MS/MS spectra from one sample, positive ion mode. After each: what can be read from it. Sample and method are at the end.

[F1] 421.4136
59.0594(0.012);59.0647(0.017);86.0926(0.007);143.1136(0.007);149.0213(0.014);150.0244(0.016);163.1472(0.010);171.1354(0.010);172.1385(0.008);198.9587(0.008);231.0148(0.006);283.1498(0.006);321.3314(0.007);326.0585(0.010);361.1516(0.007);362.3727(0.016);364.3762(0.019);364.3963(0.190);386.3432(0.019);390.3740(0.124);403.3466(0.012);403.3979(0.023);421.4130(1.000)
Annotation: Tentative composition C27H53N2O+. This scan alone may not settle the call. RT 5.3 min.

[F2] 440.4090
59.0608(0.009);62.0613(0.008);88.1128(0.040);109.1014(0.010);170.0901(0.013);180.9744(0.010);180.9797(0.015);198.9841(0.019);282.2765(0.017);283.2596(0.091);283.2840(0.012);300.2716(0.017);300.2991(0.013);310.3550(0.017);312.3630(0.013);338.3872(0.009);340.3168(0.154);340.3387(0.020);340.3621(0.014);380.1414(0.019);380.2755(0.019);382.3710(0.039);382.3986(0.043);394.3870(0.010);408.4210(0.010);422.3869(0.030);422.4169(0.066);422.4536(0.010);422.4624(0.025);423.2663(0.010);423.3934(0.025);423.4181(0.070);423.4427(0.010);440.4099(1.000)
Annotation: Tentative composition C27H54NO3+. This scan alone may not settle the call. RT 5.3 min.

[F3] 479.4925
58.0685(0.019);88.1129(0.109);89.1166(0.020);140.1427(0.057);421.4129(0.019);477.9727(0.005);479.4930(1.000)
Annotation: Tentative composition C31H63N2O+. RT 5.3 min.
Assigned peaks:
- 479.4930 precursor
- 421.4129 C27H53N2O+ (loss of C4H10)
- 140.1427 C9H18N+
- 88.1129 C5H14N+

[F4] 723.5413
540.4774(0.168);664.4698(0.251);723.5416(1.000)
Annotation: A weak lead: SM 34:2;O2, C39H77N2O6P, [M+Na]+. RT 5.3 min.
Assigned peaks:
- 723.5416 precursor
- 664.4698 C36H68NNaO6P+ (loss of C3H9N)

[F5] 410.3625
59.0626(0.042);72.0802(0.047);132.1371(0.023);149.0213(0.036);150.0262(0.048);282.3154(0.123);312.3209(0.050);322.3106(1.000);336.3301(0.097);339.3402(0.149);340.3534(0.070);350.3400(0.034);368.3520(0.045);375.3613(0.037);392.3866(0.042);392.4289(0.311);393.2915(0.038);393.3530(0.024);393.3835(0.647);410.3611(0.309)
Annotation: Tentative composition C25H48NO3+. RT 5.3 min.
Assigned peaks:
- 410.3611 precursor
- 368.3520 C23H46NO2+ (loss of C2H2O)
- 322.3106 C21H40NO+ (loss of C4H8O2)
- 282.3154 C19H40N+ (loss of C6H8O3)
- 72.0802 C4H10N+

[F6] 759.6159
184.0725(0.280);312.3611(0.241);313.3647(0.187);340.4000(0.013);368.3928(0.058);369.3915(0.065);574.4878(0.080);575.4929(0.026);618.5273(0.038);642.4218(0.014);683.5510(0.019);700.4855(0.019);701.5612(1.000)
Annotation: Tentative composition C44H85N2NaO4P+. This scan alone may not settle the call. RT 5.3 min.
Assigned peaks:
- 701.5612 C42H79NaO4P+ (loss of C2H6N2)
- 312.3611 C21H46N+

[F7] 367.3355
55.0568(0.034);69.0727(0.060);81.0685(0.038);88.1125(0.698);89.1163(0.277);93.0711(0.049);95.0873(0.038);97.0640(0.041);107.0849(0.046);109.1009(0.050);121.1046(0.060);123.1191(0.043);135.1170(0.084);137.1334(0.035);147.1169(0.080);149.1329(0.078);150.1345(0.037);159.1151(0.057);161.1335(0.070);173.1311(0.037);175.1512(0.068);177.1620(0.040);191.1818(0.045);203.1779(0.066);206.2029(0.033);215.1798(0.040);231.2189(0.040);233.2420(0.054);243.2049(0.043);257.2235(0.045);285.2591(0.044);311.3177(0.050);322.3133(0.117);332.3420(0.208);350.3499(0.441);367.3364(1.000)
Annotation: Tentative composition C27H43+. This ion alone may not settle the call. RT 5.3 min.

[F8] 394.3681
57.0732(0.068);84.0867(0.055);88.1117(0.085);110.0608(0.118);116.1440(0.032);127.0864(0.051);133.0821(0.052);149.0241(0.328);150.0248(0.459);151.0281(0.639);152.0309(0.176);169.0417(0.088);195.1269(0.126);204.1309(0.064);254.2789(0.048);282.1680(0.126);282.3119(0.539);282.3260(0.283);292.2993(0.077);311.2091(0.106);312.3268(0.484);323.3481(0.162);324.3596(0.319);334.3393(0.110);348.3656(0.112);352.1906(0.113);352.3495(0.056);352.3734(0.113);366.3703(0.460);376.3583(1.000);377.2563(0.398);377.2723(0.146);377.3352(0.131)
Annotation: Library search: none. No confident formula. Mass differences fit H2O to 376.3583. By mass alone: 110.0608 C6H8NO+, 88.1117 C5H14N+. RT 5.4 min.

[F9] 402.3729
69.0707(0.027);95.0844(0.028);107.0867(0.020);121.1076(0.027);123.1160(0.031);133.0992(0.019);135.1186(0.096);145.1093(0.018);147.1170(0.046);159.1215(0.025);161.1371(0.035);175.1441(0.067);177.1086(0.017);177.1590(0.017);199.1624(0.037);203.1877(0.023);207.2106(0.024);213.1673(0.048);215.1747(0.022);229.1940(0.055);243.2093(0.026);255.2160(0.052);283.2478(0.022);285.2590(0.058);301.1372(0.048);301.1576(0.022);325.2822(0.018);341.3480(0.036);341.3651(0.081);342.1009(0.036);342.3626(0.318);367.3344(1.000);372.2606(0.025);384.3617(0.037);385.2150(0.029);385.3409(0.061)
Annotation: Tentative composition C27H48NO+. This scan alone may not settle the call. RT 5.4 min.
Assigned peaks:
- 367.3344 C27H43+ (loss of H2O + NH3)
- 285.2590 C21H33+ (loss of C6H15NO)
- 229.1940 C17H25+ (loss of C10H23NO)
- 147.1170 C11H15+

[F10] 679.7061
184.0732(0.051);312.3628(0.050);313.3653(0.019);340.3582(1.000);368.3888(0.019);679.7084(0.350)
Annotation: Possibly a dimer of the ion at 340.3582. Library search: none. Tentative formulas, best first: C44H91N2O2+ (score 0.57, explains 79%). If C44H91N2O2+: fragments: 340.3582 C22H46NO+, 312.3628 C21H46N+. RT 5.4 min.

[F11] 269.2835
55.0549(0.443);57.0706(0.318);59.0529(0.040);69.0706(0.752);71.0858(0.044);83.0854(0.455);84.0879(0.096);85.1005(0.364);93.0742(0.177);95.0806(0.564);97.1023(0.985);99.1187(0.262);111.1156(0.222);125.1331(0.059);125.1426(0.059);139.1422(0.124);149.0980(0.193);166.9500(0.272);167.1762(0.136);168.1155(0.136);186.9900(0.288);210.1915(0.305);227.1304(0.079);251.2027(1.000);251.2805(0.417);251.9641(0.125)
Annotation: Likely formula C18H36O ([M+H]+, ion C18H37O+). RT 5.4 min.

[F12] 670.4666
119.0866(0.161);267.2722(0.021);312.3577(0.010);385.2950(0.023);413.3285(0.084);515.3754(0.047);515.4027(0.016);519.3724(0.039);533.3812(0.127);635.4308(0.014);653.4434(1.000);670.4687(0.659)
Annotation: Likely formula C40H60O7 ([M+NH4]+, ion C40H64NO7+). RT 5.4 min.
Assigned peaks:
- 670.4687 precursor
- 653.4434 C40H61O7+ (loss of NH3)
- 533.3812 C32H53O6+ (loss of C8H11NO)
- 515.3754 C32H51O5+ (loss of C8H13NO2)
Structure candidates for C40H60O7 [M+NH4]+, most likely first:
- CCCCCCCCCCCCCCCCCC(=O)OCC(O)C1OC(c2ccc(C)cc2)OC2COC(c3ccc(C)cc3)OC21: 0.30
- CCCCCCCCCCCCCCCCCC(=O)OCC(O)C1OC(c2ccc(C)c(C)c2)OC2COC(c3ccccc3)OC21 (in silico): 0.03
- CCCCCCCCCCCCCCCC(=O)OCC(O)C1OC(c2ccc(CC)cc2)OC2COC(c3ccc(CC)cc3)OC21 (in silico): 0.03
- something else: 0.64

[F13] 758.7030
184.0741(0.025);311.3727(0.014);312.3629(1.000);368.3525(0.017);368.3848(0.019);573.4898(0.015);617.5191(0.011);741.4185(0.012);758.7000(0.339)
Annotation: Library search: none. Tentative formulas, best first: C49H92NO4+ (score 0.69, explains 75%). RT 5.4 min.

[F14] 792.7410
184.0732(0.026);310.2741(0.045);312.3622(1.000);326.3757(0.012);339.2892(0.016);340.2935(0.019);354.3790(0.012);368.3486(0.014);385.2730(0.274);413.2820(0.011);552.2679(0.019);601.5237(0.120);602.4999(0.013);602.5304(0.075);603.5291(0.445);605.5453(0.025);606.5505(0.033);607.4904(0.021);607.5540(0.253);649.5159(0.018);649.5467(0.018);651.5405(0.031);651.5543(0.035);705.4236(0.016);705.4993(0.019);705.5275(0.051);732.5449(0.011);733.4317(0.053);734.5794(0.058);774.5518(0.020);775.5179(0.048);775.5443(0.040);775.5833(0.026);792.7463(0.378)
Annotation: Tentative composition C50H98NO5+. This scan alone may not settle the call. RT 5.5 min.
Assigned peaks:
- 792.7463 precursor
- 312.3622 C21H46N+
- 310.2741 C19H36NO2+

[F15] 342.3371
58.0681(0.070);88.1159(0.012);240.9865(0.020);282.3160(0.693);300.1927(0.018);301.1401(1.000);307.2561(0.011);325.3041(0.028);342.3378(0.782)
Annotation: Tentative composition C21H44NO2+. RT 5.5 min.

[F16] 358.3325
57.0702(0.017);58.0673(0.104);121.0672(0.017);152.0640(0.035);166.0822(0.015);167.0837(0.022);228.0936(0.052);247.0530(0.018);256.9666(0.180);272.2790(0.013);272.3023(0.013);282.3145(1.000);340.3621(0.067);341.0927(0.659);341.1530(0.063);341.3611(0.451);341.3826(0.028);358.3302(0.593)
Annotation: Tentative composition C21H44NO3+. RT 5.5 min.

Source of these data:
Organism or sample type: Mus musculus
Study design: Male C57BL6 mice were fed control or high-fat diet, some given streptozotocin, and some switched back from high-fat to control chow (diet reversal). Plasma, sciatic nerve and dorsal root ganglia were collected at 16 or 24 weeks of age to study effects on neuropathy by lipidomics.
Run details: treatment: high-fat diet plus streptozotocin, diet reversed to control; time: 24 weeks of age; strain: C57BL/6; material: dorsal root ganglia
Project: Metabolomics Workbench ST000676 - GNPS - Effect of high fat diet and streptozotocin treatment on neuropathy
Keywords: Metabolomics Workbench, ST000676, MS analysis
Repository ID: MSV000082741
